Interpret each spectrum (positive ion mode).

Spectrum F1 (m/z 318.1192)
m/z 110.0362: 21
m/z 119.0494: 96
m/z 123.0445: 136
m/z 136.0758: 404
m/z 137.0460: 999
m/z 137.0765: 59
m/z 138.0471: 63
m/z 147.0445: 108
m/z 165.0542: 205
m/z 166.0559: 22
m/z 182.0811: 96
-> Unknown. Retention 21 s.

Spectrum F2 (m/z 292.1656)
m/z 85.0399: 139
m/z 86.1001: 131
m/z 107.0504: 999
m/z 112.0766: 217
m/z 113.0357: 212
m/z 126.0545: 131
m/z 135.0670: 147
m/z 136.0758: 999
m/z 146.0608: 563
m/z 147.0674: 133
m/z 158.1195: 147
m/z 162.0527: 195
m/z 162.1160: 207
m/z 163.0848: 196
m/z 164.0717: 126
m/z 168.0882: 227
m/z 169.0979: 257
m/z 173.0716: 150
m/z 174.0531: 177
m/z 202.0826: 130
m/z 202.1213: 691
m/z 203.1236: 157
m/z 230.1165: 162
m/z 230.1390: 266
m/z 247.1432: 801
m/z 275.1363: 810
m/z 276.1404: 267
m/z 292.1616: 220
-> C15H22N3O3+; most likely C15H21N3O3 as [M+H]+. No structure assigned. A better scan would help confirm this. Retention 24 s.
Peak assignments: 85.0399 = C3H5N2O+; 107.0504 = C7H7O+; 112.0766 = C6H10NO+; 113.0357 = C4H5N2O2+; 126.0545 = C6H8NO2+; 136.0758 = C8H10NO+; 146.0608 = C9H8NO+; 163.0848 = C9H11N2O+; 164.0717 = C9H10NO2+; 169.0979 = C8H13N2O2+; 173.0716 = C10H9N2O+; 174.0531 = C10H8NO2+; 202.1213 = C13H16NO+ (C2H6N2O2 lost); 230.1165 = C14H16NO2+ (CH6N2O lost); 247.1432 = C14H19N2O2+ (CH3NO lost); 275.1363 = C15H19N2O3+ (NH3 lost)

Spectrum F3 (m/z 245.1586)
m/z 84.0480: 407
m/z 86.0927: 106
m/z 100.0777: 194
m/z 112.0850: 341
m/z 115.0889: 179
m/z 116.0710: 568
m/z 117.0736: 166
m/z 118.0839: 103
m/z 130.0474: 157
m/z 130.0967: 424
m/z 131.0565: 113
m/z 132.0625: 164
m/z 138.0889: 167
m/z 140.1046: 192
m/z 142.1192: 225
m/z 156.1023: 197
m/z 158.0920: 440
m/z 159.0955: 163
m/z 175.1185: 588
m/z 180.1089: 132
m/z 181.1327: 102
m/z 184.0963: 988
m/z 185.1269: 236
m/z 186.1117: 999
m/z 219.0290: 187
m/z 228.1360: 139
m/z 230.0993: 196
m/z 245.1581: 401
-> C10H21N4O3+; most likely C10H20N4O3 as [M+H]+. No structure assigned. Retention 24 s.
Candidates for C10H20N4O3 [M+H]+, with the chance of each: C4:0 N-Acyl Arginine, CCCC(=O)NC(CCCNC(=N)N)C(=O)O (in silico) 13%; CC(C)C(=O)NC(CCCNC(=N)N)C(=O)O (in silico) 3%; none of these 84%
Peak assignments: 116.0710 = C5H10NO2+; 130.0967 = C5H12N3O+; 156.1023 = C8H14NO2+ (C2H7N3O lost); 158.0920 = C6H12N3O2+ (C4H9NO lost); 175.1185 = C6H15N4O2+ (C4H6O lost); 184.0963 = C9H14NO3+ (CH7N3 lost); 185.1269 = C9H17N2O2+ (CH4N2O lost); 186.1117 = C9H16NO3+ (CH5N3 lost); 228.1360 = C10H18N3O3+ (NH3 lost); 245.1581 = precursor

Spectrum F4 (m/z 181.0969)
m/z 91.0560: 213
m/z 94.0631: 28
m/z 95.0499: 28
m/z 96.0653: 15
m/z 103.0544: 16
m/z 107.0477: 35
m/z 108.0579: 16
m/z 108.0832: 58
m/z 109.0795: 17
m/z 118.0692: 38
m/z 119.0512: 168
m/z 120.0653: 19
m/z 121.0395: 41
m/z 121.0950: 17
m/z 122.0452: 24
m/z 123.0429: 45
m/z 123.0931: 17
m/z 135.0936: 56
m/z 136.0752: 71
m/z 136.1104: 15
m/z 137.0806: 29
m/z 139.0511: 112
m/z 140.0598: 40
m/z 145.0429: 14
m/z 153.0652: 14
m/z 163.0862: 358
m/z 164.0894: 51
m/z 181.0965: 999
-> Neutral losses: H2O to 163.0862, C3H6 to 139.0511, CH3NO to 136.0752. Retention 25 s.

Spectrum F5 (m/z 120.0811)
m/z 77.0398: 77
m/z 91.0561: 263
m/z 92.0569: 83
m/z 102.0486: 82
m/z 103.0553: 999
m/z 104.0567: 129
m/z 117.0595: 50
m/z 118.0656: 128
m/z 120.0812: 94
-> Ion formula C8H10N+; adduct and structure open. A better scan would help confirm this. Retention 28 s.
Peak assignments: 77.0398 = C6H5+ (C2H5N lost); 103.0553 = C8H7+ (NH3 lost); 120.0812 = precursor

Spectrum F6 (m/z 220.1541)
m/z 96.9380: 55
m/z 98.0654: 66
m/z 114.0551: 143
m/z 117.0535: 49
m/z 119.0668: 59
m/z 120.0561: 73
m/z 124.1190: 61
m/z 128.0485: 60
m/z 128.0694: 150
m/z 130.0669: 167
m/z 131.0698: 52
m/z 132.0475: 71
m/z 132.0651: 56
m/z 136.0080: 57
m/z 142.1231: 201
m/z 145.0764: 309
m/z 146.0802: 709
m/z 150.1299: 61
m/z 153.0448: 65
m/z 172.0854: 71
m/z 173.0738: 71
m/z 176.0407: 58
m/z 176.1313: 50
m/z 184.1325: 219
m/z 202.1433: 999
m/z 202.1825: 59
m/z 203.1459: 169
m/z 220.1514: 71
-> Tentatively Miglustat, CCCCN1CC(O)C(O)C(O)C1CO (C10H21NO4, [M+H]+). A better scan would help confirm this. Retention 29 s.
Candidates for C10H21NO4 [M+H]+, with the chance of each: Miglustat, CCCCN1CC(O)C(O)C(O)C1CO 54%; 2-butyl-6-(hydroxymethyl)piperidine-3,4,5-triol, CCCCC1NC(CO)C(O)C(O)C1O 7%; none of these 39%
Peak assignments: 114.0551 = C5H8NO2+; 117.0535 = C5H9O3+; 132.0651 = C5H10NO3+ (C5H12O lost); 142.1231 = C8H16NO+ (C2H6O3 lost); 146.0802 = C6H12NO3+ (C4H10O lost); 184.1325 = C10H18NO2+ (2 H2O lost); 202.1433 = C10H20NO3+ (H2O lost)

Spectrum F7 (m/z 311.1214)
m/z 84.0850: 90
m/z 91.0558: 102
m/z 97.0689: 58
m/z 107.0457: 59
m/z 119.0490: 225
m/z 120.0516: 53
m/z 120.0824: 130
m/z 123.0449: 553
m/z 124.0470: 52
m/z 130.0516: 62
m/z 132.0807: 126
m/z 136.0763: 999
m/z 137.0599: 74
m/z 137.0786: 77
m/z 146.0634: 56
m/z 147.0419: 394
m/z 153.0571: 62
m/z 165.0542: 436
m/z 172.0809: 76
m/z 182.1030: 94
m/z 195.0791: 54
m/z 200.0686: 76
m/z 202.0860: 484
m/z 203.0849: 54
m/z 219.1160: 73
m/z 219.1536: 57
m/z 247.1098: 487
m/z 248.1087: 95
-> Tentatively Glutamyltyrosine, NC(CCC(=O)NC(Cc1ccc(O)cc1)C(=O)O)C(=O)O (C14H18N2O6, [M+H]+). Retention 31 s.
Candidates for C14H18N2O6 [M+H]+, with the chance of each: Glutamyltyrosine, NC(CCC(=O)NC(Cc1ccc(O)cc1)C(=O)O)C(=O)O 55%; alpha-Glutamyl-Tyrosine, NC(CCC(=O)O)C(=O)NC(Cc1ccc(O)cc1)C(=O)O 25%; none of these 20%
Peak assignments: 91.0558 = C7H7+; 107.0457 = C2H7N2O3+; 119.0490 = C8H7O+; 120.0824 = C8H10N+; 123.0449 = C7H7O2+; 132.0807 = C9H10N+; 136.0763 = C8H10NO+; 137.0599 = C8H9O2+; 165.0542 = C9H9O3+; 200.0686 = C12H10NO2+; 202.0860 = C12H12NO2+; 247.1098 = C13H15N2O3+ (CH2O2 + H2O lost)

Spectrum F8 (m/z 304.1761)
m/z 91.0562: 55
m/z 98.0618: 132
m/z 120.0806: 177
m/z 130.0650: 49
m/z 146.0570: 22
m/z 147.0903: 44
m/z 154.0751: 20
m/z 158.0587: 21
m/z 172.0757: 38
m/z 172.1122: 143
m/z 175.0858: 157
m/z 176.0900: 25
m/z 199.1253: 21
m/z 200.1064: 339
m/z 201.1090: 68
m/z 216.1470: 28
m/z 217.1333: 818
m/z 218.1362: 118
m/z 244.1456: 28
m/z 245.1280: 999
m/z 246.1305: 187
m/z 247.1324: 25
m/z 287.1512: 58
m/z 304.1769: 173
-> Likely N=C(N)NCCCC1NC(=O)C(Cc2ccccc2)NC1=O or a close isomer (C15H21N5O2, [M+H]+). Class: Carboxylic acids and derivatives. Retention 50 s.
Candidates for C15H21N5O2 [M+H]+, with the chance of each: N=C(N)NCCCC1NC(=O)C(Cc2ccccc2)NC1=O 79%; none of these 21%
Peak assignments: 120.0806 = C8H10N+; 130.0650 = C9H8N+; 147.0903 = C9H11N2+; 172.1122 = C12H14N+; 175.0858 = C10H11N2O+; 200.1064 = C13H14NO+; 217.1333 = C13H17N2O+ (C2H5N3O lost); 245.1280 = C14H17N2O2+ (CH5N3 lost); 287.1512 = C15H19N4O2+ (NH3 lost); 304.1769 = precursor

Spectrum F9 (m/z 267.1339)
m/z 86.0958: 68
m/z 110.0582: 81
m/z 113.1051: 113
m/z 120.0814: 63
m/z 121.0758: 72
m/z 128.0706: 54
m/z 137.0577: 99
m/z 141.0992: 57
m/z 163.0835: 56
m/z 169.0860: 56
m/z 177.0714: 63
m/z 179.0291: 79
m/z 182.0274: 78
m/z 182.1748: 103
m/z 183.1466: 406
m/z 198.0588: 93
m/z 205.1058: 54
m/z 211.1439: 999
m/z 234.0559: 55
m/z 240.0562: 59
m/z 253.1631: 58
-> C13H19N2O4+; most likely C13H18N2O4 as [M+H]+. No structure assigned. A better scan would help confirm this. Retention 56 s.
Peak assignments: 86.0958 = C5H12N+; 120.0814 = C8H10N+; 121.0758 = C7H9N2+; 128.0706 = C6H10NO2+; 169.0860 = C9H13O3+ (C4H6N2O lost); 211.1439 = C11H19N2O2+ (C2O2 lost)

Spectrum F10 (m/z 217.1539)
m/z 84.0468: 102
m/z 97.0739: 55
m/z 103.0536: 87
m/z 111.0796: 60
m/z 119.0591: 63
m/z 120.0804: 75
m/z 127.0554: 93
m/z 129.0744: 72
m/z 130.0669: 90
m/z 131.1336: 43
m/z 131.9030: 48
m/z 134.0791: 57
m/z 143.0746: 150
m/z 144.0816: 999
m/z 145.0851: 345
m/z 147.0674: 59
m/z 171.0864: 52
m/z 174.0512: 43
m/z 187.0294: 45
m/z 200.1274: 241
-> Ion formula probably C10H21N2O3+. The call may need more than this one scan. Some main peaks are unassigned, so the spectrum may be mixed. Retention 81 s.

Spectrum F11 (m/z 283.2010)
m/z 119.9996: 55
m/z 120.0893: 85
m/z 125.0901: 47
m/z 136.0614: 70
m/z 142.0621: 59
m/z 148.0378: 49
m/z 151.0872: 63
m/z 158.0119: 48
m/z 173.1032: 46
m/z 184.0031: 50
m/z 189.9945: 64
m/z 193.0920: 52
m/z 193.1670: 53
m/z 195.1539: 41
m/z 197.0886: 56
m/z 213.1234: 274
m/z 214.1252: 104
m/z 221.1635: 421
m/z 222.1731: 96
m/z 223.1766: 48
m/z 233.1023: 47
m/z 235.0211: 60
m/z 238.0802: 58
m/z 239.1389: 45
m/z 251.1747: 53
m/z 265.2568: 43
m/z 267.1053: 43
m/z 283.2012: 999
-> Candidate ion formulas, none certain: C15H27N2O3+ (score 0.19, explains 53%). Neutral losses: CH4O to 251.1747. Retention 122 s.

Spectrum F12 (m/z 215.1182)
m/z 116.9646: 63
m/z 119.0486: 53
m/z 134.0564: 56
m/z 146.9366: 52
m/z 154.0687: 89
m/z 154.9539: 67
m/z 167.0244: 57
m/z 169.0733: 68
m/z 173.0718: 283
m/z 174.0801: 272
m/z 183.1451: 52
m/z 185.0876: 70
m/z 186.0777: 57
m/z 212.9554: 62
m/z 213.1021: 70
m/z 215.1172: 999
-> Ion formula C13H15N2O+; adduct and structure open. A better scan would help confirm this. Retention 132 s.

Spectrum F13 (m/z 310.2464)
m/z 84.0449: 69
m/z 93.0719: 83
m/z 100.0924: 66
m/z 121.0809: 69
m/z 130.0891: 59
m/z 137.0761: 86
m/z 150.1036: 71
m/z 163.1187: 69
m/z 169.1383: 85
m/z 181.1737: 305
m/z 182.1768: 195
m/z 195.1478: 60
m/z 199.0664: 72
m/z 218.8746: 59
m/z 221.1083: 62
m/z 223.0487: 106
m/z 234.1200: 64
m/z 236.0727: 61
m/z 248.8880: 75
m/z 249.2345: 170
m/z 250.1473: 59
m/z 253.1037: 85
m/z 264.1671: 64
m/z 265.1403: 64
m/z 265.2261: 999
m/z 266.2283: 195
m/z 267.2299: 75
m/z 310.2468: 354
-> Neutral losses: CH3NO to 265.2261. Fragments with one fitting formula: 84.0449 C4H6NO+. Retention 161 s.

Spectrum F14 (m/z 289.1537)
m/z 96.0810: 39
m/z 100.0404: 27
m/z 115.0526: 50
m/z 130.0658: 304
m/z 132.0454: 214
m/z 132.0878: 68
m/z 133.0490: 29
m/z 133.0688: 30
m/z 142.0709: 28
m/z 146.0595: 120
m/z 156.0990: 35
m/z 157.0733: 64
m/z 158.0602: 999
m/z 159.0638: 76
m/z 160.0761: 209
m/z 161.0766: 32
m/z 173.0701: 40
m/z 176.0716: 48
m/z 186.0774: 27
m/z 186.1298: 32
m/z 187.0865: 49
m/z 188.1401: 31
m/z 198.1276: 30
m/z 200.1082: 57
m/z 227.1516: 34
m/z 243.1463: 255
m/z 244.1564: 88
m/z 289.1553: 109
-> C16H21N2O3+; most likely C16H20N2O3 as [M+H]+. No structure assigned. A better scan would help confirm this. Retention 171 s.
Peak assignments: 115.0526 = C9H7+; 130.0658 = C9H8N+; 132.0454 = C8H6NO+; 146.0595 = C9H8NO+; 158.0602 = C10H8NO+; 160.0761 = C10H10NO+; 173.0701 = C10H9N2O+; 176.0716 = C10H10NO2+; 187.0865 = C11H11N2O+; 200.1082 = C13H14NO+ (C3H7NO2 lost); 289.1553 = precursor

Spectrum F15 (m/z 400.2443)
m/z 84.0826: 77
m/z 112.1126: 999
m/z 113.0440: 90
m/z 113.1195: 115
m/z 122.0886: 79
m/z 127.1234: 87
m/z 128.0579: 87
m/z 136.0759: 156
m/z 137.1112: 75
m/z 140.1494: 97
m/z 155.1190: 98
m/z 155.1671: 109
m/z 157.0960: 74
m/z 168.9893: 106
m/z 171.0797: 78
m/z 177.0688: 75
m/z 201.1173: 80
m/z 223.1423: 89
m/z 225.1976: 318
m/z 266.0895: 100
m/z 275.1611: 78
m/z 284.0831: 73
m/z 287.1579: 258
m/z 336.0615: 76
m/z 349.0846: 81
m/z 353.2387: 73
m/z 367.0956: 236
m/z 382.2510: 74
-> Fragments with one fitting formula: 127.1234 C7H15N2+, 112.1126 C7H14N+. Retention 197 s.

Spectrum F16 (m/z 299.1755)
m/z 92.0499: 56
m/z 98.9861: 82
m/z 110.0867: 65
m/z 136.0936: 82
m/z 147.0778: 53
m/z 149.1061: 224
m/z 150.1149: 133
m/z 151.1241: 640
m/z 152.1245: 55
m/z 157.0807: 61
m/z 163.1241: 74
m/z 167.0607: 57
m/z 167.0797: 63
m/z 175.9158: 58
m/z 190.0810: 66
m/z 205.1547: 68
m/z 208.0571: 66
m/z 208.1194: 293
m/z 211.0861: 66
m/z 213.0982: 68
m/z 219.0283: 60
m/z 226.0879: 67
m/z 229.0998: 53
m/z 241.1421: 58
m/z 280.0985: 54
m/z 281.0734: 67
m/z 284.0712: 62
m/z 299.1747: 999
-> Candidate ion formulas, none certain: C18H23N2O2+ (score 0.39, explains 51%). Fragments with one fitting formula: 151.1241 C9H15N2+, 92.0499 C6H6N+. Retention 205 s.

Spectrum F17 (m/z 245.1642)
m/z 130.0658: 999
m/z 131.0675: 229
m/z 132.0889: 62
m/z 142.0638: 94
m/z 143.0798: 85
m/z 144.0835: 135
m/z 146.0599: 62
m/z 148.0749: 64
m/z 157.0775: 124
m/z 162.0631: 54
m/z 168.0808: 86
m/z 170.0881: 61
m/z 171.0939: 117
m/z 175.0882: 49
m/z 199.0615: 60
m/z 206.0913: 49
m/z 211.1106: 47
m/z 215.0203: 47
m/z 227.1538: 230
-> Ion formula probably C15H21N2O+. Retention 221 s.
Peak assignments: 130.0658 = C9H8N+; 142.0638 = C10H8N+; 146.0599 = C9H8NO+ (C6H13N lost); 148.0749 = C9H10NO+ (C6H11N lost); 157.0775 = C10H9N2+ (C5H12O lost); 168.0808 = C12H10N+ (C3H11NO lost); 175.0882 = C10H11N2O+ (C5H10 lost); 227.1538 = C15H19N2+ (H2O lost)

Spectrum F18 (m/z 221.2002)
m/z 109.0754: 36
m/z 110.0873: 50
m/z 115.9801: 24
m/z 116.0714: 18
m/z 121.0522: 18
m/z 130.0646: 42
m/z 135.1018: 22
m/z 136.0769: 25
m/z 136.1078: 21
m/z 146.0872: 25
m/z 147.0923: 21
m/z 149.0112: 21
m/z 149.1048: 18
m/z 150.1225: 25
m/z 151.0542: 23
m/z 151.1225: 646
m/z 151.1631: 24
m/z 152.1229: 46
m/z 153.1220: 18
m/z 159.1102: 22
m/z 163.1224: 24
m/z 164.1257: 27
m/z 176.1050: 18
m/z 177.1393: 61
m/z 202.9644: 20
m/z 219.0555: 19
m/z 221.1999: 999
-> Ion formula probably C14H25N2+. The call may need more than this one scan. Retention 221 s.
Peak assignments: 109.0754 = C6H9N2+; 151.1225 = C9H15N2+ (C5H10 lost); 177.1393 = C11H17N2+ (C3H8 lost); 221.1999 = precursor

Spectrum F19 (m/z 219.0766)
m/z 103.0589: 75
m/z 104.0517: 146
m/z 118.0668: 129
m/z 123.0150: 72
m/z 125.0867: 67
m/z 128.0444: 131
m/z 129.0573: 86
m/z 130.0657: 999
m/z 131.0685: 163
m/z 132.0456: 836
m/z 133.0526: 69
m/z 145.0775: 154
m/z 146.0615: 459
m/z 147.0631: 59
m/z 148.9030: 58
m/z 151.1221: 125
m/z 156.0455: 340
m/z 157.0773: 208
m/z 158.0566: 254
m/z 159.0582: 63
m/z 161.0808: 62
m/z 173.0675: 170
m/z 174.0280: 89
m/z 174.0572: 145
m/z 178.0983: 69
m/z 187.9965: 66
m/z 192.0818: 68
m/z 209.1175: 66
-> C11H11N2O3+; most likely C11H10N2O3 as [M+H]+. No structure assigned. Retention 239 s.
Peak assignments: 130.0657 = C9H8N+ (C2H3NO3 lost); 132.0456 = C8H6NO+ (C3H5NO2 lost); 145.0775 = C9H9N2+ (C2H2O3 lost); 146.0615 = C9H8NO+ (C2H3NO2 lost); 156.0455 = C10H6NO+ (CH5NO2 lost); 157.0773 = C10H9N2+ (CH2O3 lost)

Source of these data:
Source: Mus musculus
MS platform: impact
Sample: health: healthy; extract: methanol-water (1:1); material: caecum tissue; method: C18 RP-UHPLC, Bruker Maxis Impact, positive ESI
Data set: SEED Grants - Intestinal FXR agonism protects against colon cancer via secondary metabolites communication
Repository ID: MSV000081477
